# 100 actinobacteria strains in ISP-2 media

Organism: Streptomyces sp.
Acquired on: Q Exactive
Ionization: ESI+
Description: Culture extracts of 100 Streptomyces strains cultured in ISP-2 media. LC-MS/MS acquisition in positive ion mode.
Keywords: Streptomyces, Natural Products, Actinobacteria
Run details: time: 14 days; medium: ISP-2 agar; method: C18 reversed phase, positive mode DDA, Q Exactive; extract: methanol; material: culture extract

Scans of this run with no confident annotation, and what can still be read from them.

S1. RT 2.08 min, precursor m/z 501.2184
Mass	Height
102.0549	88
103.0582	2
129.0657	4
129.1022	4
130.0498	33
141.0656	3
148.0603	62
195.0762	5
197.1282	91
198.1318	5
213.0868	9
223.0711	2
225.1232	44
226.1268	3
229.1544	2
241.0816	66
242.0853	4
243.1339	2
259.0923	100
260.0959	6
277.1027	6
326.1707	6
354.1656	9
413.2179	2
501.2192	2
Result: C21H33N4O10+; most likely C21H32N4O10 as [M+H]+. No structure assigned. Class: Polypeptides.
Peak formulas, by exact mass: m/z 102.0549 C4H8NO2+ | m/z 129.0657 C5H9N2O2+ | m/z 130.0498 C5H8NO3+ | m/z 148.0603 C5H10NO4+ | m/z 195.0762 C9H11N2O3+ | m/z 197.1282 C10H17N2O2+ | m/z 213.0868 C9H13N2O4+ | m/z 225.1232 C11H17N2O3+ | m/z 241.0816 C10H13N2O5+ | m/z 259.0923 C10H15N2O6+ | m/z 277.1027 C10H17N2O7+ | m/z 326.1707 C15H24N3O5+ | m/z 354.1656 C16H24N3O6+ | m/z 501.2192 precursor
Possible structures for C21H32N4O10 [M+H]+ (probability): CC(C)CC(NC(=O)C1CCC(=O)N1)C(=O)NC(CCC(=O)O)C(=O)NC(CCC(=O)O)C(=O)O (in silico), p=0.08 | CCC(C)C(NC(=O)C1CCC(=O)N1)C(=O)NC(CCC(=O)O)C(=O)NC(CCC(=O)O)C(=O)O (in silico), p=0.07 | not listed, p=0.85

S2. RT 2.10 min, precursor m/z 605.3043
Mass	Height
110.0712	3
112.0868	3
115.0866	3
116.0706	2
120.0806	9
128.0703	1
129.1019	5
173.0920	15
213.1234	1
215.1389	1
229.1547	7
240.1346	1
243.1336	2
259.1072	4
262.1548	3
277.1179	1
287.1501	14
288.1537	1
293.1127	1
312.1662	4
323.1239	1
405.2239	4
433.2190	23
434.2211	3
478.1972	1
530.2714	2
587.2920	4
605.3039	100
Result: C27H41N8O8+; most likely C27H40N8O8 as [M+H]+. No structure assigned.
Peak formulas, by exact mass: m/z 110.0712 C5H8N3+ | m/z 112.0868 C5H10N3+ | m/z 115.0866 C5H11N2O+ | m/z 116.0706 C5H10NO2+ | m/z 120.0806 C8H10N+ | m/z 128.0703 C6H10NO2+ | m/z 129.1019 C6H13N2O+ | m/z 173.0920 C7H13N2O3+ | m/z 213.1234 C10H17N2O3+ | m/z 215.1389 C10H19N2O3+ | m/z 229.1547 C11H21N2O3+ | m/z 240.1346 C11H18N3O3+ | m/z 243.1336 C11H19N2O4+ | m/z 259.1072 C14H15N2O3+ | m/z 262.1548 C14H20N3O2+ | m/z 277.1179 C14H17N2O4+ | m/z 293.1127 C14H17N2O5+ | m/z 433.2190 C20H29N6O5+ | m/z 530.2714 C25H36N7O6+ | m/z 587.2920 C27H39N8O7+ | m/z 605.3039 precursor

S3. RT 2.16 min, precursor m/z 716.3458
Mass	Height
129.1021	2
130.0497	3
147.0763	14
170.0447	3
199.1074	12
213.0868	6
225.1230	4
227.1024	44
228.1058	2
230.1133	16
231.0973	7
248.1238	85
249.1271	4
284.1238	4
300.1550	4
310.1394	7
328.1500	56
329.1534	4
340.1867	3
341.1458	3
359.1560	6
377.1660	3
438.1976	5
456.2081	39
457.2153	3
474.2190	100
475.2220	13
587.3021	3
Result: Ion formula probably C30H50N7O13+.
Peak formulas, by exact mass: m/z 147.0763 C5H11N2O3+ | m/z 199.1074 C9H15N2O3+ | m/z 213.0868 C9H13N2O4+ | m/z 225.1230 C11H17N2O3+ | m/z 227.1024 C10H15N2O4+ | m/z 230.1133 C9H16N3O4+ | m/z 231.0973 C9H15N2O5+ | m/z 248.1238 C9H18N3O5+ | m/z 300.1550 C13H22N3O5+

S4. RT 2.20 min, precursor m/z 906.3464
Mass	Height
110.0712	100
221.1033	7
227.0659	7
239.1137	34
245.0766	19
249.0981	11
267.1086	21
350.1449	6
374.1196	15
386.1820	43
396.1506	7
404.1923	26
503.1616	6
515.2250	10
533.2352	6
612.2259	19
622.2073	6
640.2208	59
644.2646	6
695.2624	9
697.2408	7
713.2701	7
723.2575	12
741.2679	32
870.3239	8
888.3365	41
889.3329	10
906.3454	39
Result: C38H52N9O17+; most likely C38H51N9O17 as [M+H]+. No structure assigned.
Peak formulas, by exact mass: m/z 110.0712 C5H8N3+ | m/z 221.1033 C10H13N4O2+ | m/z 227.0659 C9H11N2O5+ | m/z 245.0766 C9H13N2O6+ | m/z 697.2408 C27H37N8O14+ | m/z 870.3239 C38H48N9O15+ | m/z 888.3365 C38H50N9O16+ | m/z 906.3454 precursor

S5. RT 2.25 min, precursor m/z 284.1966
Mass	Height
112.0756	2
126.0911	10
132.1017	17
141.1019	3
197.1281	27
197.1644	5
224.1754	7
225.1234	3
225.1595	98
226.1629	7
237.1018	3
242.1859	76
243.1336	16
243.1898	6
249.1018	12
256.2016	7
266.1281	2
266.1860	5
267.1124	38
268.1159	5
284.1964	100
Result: Ion formula C14H26N3O3+; adduct and structure open. A better scan would help confirm this.
Peak formulas, by exact mass: m/z 126.0911 C7H12NO+ | m/z 132.1017 C6H14NO2+ | m/z 197.1281 C10H17N2O2+ | m/z 197.1644 C11H21N2O+ | m/z 224.1754 C12H22N3O+ | m/z 225.1595 C12H21N2O2+ | m/z 242.1859 C12H24N3O2+ | m/z 256.2016 C13H26N3O2+ | m/z 266.1860 C14H24N3O2+ | m/z 284.1964 precursor
Possible structures for C14H25N3O3 [M+H]+ (probability): CC(=O)NCCCCC1NC(=O)C(CC(C)C)NC1=O (in silico), p=0.12 | not listed, p=0.88

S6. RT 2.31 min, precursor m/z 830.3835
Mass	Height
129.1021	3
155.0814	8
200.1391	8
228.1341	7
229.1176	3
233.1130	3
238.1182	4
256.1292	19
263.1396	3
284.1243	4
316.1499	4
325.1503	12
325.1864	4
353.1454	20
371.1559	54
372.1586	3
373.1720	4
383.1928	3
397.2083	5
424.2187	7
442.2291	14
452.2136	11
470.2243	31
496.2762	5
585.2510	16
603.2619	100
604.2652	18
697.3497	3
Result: Ion formula probably C34H56N9O15+.
Peak formulas, by exact mass: m/z 155.0814 C7H11N2O2+ | m/z 200.1391 C9H18N3O2+ | m/z 228.1341 C10H18N3O3+ | m/z 238.1182 C11H16N3O3+

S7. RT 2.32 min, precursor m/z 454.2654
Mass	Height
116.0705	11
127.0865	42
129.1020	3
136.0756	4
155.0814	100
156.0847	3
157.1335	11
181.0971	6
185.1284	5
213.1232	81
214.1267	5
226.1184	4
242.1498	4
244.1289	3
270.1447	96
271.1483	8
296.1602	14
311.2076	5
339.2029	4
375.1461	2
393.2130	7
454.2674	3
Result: Ion formula probably C21H36N5O6+.
Peak formulas, by exact mass: m/z 116.0705 C5H10NO2+ | m/z 127.0865 C6H11N2O+ | m/z 136.0756 C8H10NO+ | m/z 155.0814 C7H11N2O2+ | m/z 157.1335 C8H17N2O+ | m/z 181.0971 C9H13N2O2+ | m/z 185.1284 C9H17N2O2+ | m/z 213.1232 C10H17N2O3+ | m/z 226.1184 C10H16N3O3+ | m/z 242.1498 C11H20N3O3+ | m/z 270.1447 C12H20N3O4+ | m/z 296.1602 C14H22N3O4+ | m/z 311.2076 C15H27N4O3+ | m/z 339.2029 C16H27N4O4+ | m/z 393.2130 C19H29N4O5+ | m/z 454.2674 precursor

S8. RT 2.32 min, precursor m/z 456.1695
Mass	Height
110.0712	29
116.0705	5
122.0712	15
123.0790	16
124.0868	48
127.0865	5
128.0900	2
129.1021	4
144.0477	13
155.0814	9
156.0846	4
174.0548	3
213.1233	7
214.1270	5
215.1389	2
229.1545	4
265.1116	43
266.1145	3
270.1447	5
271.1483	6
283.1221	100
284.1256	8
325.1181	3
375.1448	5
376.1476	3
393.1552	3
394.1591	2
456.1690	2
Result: Low-mass fragments fit 124.0868 C6H10N3+, 122.0712 C6H8N3+, 116.0705 C5H10NO2+, 110.0712 C5H8N3+. Often a marker: 110.0712 (histidine immonium); isomers are possible. Candidate ion formulas, none certain: C22H26N5O4S+ (score 0.35, explains 100%).

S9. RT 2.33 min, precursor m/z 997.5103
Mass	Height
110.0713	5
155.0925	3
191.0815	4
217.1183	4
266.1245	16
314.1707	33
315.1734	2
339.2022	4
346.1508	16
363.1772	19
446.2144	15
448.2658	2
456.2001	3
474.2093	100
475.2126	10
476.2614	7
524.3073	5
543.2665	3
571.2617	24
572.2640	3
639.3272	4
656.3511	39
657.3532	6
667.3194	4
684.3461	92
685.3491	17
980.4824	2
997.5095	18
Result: C46H69N12O13+; most likely C46H68N12O13 as [M+H]+. No structure assigned.
Peak formulas, by exact mass: m/z 110.0713 C5H8N3+ | m/z 191.0815 C10H11N2O2+ | m/z 217.1183 C9H17N2O4+ | m/z 997.5095 precursor
Possible structures for C46H68N12O13 [M+H]+ (probability): CC(C)CC(NC(=O)C1CCCN1C(=O)C(CCC(N)=O)NC(=O)C(Cc1cnc[nH]1)NC(=O)C1CCCN1C(=O)C1CCC(=O)N1)C(=O)N1CCCC1C(=O)N1CCCC1C(=O)NC(C(=O)O)C(C)O (in silico), p=0.08 | CCC(C)C(NC(=O)C1CCCN1C(=O)C(CCC(N)=O)NC(=O)C(Cc1cnc[nH]1)NC(=O)C1CCCN1C(=O)C1CCC(=O)N1)C(=O)N1CCCC1C(=O)N1CCCC1C(=O)NC(C(=O)O)C(C)O (in silico), p=0.03 | not listed, p=0.89

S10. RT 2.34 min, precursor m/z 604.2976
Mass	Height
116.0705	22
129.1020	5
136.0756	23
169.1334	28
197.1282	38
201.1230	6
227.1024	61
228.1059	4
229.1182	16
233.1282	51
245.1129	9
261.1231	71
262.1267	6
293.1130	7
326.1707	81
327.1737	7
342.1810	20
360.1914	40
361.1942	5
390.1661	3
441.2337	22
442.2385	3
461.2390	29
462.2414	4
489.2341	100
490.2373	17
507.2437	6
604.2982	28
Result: Likely beta-casochemotide-1, CC(C)C(NC(=O)C1CCCN1C(=O)C(N)Cc1ccc(O)cc1)C(=O)NC(CCC(=O)O)C(=O)N1CCCC1C(=O)O or a close isomer (C29H41N5O9, [M+H]+). Class: Polypeptides.
Peak formulas, by exact mass: m/z 116.0705 C5H10NO2+ | m/z 129.1020 C6H13N2O+ | m/z 136.0756 C8H10NO+ | m/z 169.1334 C9H17N2O+ | m/z 197.1282 C10H17N2O2+ | m/z 201.1230 C9H17N2O3+ | m/z 227.1024 C10H15N2O4+ | m/z 229.1182 C10H17N2O4+ | m/z 233.1282 C13H17N2O2+ | m/z 245.1129 C10H17N2O5+ | m/z 261.1231 C14H17N2O3+ | m/z 293.1130 C14H17N2O5+ | m/z 326.1707 C15H24N3O5+ | m/z 342.1810 C19H24N3O3+ | m/z 360.1914 C19H26N3O4+ | m/z 441.2337 C20H33N4O7+ | m/z 461.2390 C23H33N4O6+ | m/z 489.2341 C24H33N4O7+ | m/z 507.2437 C24H35N4O8+ | m/z 604.2982 precursor
Possible structures for C29H41N5O9 [M+H]+ (probability): beta-casochemotide-1, CC(C)C(NC(=O)C1CCCN1C(=O)C(N)Cc1ccc(O)cc1)C(=O)NC(CCC(=O)O)C(=O)N1CCCC1C(=O)O, p=0.74 | not listed, p=0.26

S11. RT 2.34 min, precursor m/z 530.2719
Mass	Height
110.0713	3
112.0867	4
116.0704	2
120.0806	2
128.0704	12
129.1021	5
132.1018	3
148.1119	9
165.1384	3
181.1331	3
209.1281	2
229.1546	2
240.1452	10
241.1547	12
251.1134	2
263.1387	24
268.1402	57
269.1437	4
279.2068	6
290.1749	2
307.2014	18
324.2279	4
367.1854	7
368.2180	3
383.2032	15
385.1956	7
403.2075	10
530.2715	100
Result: C25H36N7O6+; most likely C25H35N7O6 as [M+H]+. No structure assigned.
Peak formulas, by exact mass: m/z 110.0713 C5H8N3+ | m/z 112.0867 C5H10N3+ | m/z 116.0704 C5H10NO2+ | m/z 128.0704 C6H10NO2+ | m/z 129.1021 C6H13N2O+ | m/z 132.1018 C6H14NO2+ | m/z 148.1119 C10H14N+ | m/z 165.1384 C10H17N2+ | m/z 181.1331 C10H17N2O+ | m/z 229.1546 C11H21N2O3+ | m/z 241.1547 C12H21N2O3+ | m/z 263.1387 C14H19N2O3+ | m/z 268.1402 C11H18N5O3+ | m/z 279.2068 C16H27N2O2+ | m/z 307.2014 C17H27N2O3+ | m/z 324.2279 C17H30N3O3+ | m/z 367.1854 C18H27N2O6+ | m/z 383.2032 C16H27N6O5+ | m/z 385.1956 C16H27N5O6+• | m/z 403.2075 C19H27N6O4+ | m/z 530.2715 precursor
Possible structures for C25H35N7O6 [M+H]+ (probability): N=C(N)NCCCC(NC(=O)C1CCC(=O)N1)C(=O)N1CCCC1C(=O)NC(Cc1ccccc1)C(=O)O (in silico), p=0.18 | not listed, p=0.82

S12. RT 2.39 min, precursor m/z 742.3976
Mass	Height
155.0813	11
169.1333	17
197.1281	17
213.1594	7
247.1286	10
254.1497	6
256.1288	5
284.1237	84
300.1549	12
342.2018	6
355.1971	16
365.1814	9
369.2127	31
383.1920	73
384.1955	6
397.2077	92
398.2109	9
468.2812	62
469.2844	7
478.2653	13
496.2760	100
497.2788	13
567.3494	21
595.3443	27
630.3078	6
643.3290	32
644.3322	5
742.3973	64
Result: [M+H]+ of C33H55N7O12; a weak lead is CCC(C)C(NC(=O)C(CCC(=O)O)NC(=O)CNC(=O)C1CCCN1C(=O)C(N)C(C)C)C(=O)NC(C(=O)NC(CCC(=O)O)C(=O)O)C(C)C or something close to it.
Peak formulas, by exact mass: m/z 155.0813 C7H11N2O2+ | m/z 169.1333 C9H17N2O+ | m/z 197.1281 C10H17N2O2+ | m/z 213.1594 C11H21N2O2+ | m/z 247.1286 C10H19N2O5+ | m/z 254.1497 C12H20N3O3+ | m/z 256.1288 C11H18N3O4+ | m/z 284.1237 C12H18N3O5+ | m/z 300.1549 C13H22N3O5+ | m/z 342.2018 C16H28N3O5+ | m/z 630.3078 C26H44N7O11+ | m/z 643.3290 C28H47N6O11+ | m/z 742.3973 precursor
Possible structures for C33H55N7O12 [M+H]+ (probability): CCC(C)C(NC(=O)C(CCC(=O)O)NC(=O)CNC(=O)C1CCCN1C(=O)C(N)C(C)C)C(=O)NC(C(=O)NC(CCC(=O)O)C(=O)O)C(C)C, p=0.53 | CC(C)CC(NC(=O)C(CCC(=O)O)NC(=O)CNC(=O)C1CCCN1C(=O)C(N)C(C)C)C(=O)NC(C(=O)NC(CCC(=O)O)C(=O)O)C(C)C (in silico), p=0.03 | not listed, p=0.44

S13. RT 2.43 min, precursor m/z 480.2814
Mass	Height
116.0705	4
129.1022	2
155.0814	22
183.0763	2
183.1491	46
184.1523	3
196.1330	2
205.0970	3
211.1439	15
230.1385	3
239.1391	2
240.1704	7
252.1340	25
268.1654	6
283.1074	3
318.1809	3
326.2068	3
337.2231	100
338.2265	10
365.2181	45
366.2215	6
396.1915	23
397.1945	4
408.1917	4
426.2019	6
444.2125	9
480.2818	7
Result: [M+H]+ of C23H37N5O6; a weak lead is CCC(C)C(NC(=O)C1CCCN1C(=O)CNC(=O)C1CCCN1)C(=O)N1CCCC1C(=O)O or something close to it.
Peak formulas, by exact mass: m/z 116.0705 C5H10NO2+ | m/z 155.0814 C7H11N2O2+ | m/z 183.1491 C10H19N2O+ | m/z 211.1439 C11H19N2O2+ | m/z 240.1704 C12H22N3O2+ | m/z 252.1340 C12H18N3O3+ | m/z 268.1654 C13H22N3O3+ | m/z 337.2231 C17H29N4O3+ | m/z 365.2181 C18H29N4O4+ | m/z 480.2818 precursor
Possible structures for C23H37N5O6 [M+H]+ (probability): CCC(C)C(NC(=O)C1CCCN1C(=O)CNC(=O)C1CCCN1)C(=O)N1CCCC1C(=O)O, p=0.41 | CC(C)CC(NC(=O)C1CCCN1C(=O)CNC(=O)C1CCCN1)C(=O)N1CCCC1C(=O)O (in silico), p=0.04 | not listed, p=0.55

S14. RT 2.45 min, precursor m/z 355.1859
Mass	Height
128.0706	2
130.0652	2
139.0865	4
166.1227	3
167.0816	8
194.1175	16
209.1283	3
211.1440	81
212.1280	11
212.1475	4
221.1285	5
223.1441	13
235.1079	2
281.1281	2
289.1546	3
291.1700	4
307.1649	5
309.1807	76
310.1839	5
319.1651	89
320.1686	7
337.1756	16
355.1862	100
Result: [M+H]+ of C17H26N2O6; a weak lead is CC(C)CC1C(=O)N2CCCC2C2(O)OC(C(=O)O)(C(C)C)C(=O)N12 or something close to it.
Peak formulas, by exact mass: m/z 139.0865 C7H11N2O+ | m/z 167.0816 C8H11N2O2+ | m/z 194.1175 C11H16NO2+ | m/z 211.1440 C11H19N2O2+ | m/z 212.1280 C11H18NO3+ | m/z 221.1285 C12H17N2O2+ | m/z 223.1441 C12H19N2O2+ | m/z 291.1700 C16H23N2O3+ | m/z 307.1649 C16H23N2O4+ | m/z 309.1807 C16H25N2O4+ | m/z 319.1651 C17H23N2O4+ | m/z 337.1756 C17H25N2O5+ | m/z 355.1862 precursor
Possible structures for C17H26N2O6 [M+H]+ (probability): CC(C)CC1C(=O)N2CCCC2C2(O)OC(C(=O)O)(C(C)C)C(=O)N12, p=0.27 | not listed, p=0.73

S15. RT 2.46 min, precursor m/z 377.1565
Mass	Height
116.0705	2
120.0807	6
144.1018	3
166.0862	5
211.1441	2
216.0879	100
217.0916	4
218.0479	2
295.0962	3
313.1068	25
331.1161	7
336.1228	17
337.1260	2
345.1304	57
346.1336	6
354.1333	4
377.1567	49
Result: Ion formula probably C16H21N6O5+.
Peak formulas, by exact mass: m/z 120.0807 C8H10N+ | m/z 166.0862 C9H12NO2+ | m/z 216.0879 C10H10N5O+ | m/z 345.1304 C15H17N6O4+ | m/z 377.1567 precursor
Possible structures for C16H20N6O5 [M+H]+ (probability): COC(=O)NC(CCc1c(C)nc2n(C)c3nc[nH]c3c(=O)n12)C(=O)OC, p=0.49 | not listed, p=0.51

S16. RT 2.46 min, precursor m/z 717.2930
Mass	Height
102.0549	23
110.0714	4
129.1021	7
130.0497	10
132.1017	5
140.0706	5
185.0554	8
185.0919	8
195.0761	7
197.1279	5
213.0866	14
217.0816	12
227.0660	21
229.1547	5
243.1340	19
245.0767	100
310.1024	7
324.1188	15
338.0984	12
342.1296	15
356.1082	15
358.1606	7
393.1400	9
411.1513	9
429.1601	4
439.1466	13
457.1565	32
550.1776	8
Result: C29H45N6O15+; most likely C29H44N6O15 as [M+H]+. No structure assigned.
Peak formulas, by exact mass: m/z 102.0549 C4H8NO2+ | m/z 110.0714 C5H8N3+ | m/z 129.1021 C6H13N2O+ | m/z 130.0497 C5H8NO3+ | m/z 132.1017 C6H14NO2+ | m/z 140.0706 C7H10NO2+ | m/z 185.0554 C7H9N2O4+ | m/z 185.0919 C8H13N2O3+ | m/z 195.0761 C9H11N2O3+ | m/z 197.1279 C10H17N2O2+ | m/z 213.0866 C9H13N2O4+ | m/z 217.0816 C8H13N2O5+ | m/z 227.0660 C9H11N2O5+ | m/z 229.1547 C11H21N2O3+ | m/z 245.0767 C9H13N2O6+ | m/z 310.1024 C13H16N3O6+ | m/z 324.1188 C14H18N3O6+ | m/z 338.0984 C14H16N3O7+ | m/z 550.1776 C22H32NO15+

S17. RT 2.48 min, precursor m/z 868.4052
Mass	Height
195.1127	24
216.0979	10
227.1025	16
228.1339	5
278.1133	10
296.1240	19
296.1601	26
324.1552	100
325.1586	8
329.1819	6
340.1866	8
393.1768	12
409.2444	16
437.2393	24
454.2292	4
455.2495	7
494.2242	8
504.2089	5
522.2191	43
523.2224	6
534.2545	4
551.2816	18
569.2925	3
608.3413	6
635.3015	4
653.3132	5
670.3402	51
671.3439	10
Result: Ion formula probably C37H58N9O15+. A better scan would help confirm this.
Peak formulas, by exact mass: m/z 195.1127 C10H15N2O2+ | m/z 216.0979 C8H14N3O4+ | m/z 227.1025 C10H15N2O4+ | m/z 228.1339 C10H18N3O3+ | m/z 278.1133 C13H16N3O4+ | m/z 296.1601 C14H22N3O4+

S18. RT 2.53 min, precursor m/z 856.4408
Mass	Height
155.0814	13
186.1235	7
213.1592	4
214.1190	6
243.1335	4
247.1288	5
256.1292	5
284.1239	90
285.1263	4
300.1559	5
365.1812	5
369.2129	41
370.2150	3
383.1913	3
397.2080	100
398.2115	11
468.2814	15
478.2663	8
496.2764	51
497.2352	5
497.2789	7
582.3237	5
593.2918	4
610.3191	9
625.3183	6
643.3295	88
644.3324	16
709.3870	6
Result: C37H62N9O14+; most likely C37H61N9O14 as [M+H]+. No structure assigned. Class: Carboxylic acids and derivatives.
Peak formulas, by exact mass: m/z 155.0814 C7H11N2O2+ | m/z 186.1235 C8H16N3O2+ | m/z 214.1190 C9H16N3O3+ | m/z 243.1335 C11H19N2O4+
Possible structures for C37H61N9O14 [M+H]+ (probability): CCC(C)C(NC(=O)C(CCC(=O)O)NC(=O)CNC(=O)C1CCCN1C(=O)C(NC(=O)C(N)CC(N)=O)C(C)C)C(=O)NC(C(=O)NC(CCC(=O)O)C(=O)O)C(C)C (in silico), p=0.07 | CC(C)CC(NC(=O)C(CCC(=O)O)NC(=O)CNC(=O)C1CCCN1C(=O)C(NC(=O)C(N)CC(N)=O)C(C)C)C(=O)NC(C(=O)NC(CCC(=O)O)C(=O)O)C(C)C (in silico), p=0.04 | not listed, p=0.89

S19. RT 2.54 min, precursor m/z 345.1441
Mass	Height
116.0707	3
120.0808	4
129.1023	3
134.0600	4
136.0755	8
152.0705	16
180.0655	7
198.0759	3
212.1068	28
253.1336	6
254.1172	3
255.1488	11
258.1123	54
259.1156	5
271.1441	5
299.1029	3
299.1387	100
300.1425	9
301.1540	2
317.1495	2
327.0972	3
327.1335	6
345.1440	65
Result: [M+H]+ of C18H20N2O5; a weak lead is NC(Cc1ccccc1)C(=O)NC(Cc1ccc(O)c(O)c1)C(=O)O or something close to it.
Peak formulas, by exact mass: m/z 136.0755 C8H10NO+ | m/z 152.0705 C8H10NO2+ | m/z 180.0655 C9H10NO3+ | m/z 212.1068 C14H14NO+ | m/z 253.1336 C16H17N2O+ | m/z 255.1488 C16H19N2O+ | m/z 258.1123 C15H16NO3+ | m/z 271.1441 C16H19N2O2+ | m/z 299.1387 C17H19N2O3+ | m/z 327.1335 C18H19N2O4+ | m/z 345.1440 precursor
Possible structures for C18H20N2O5 [M+H]+ (probability): NC(Cc1ccc(O)c(O)c1)C(=O)NC(Cc1ccccc1)C(=O)O, p=0.19 | NC(Cc1ccccc1)C(=O)NC(Cc1ccc(O)c(O)c1)C(=O)O, p=0.14 | not listed, p=0.67
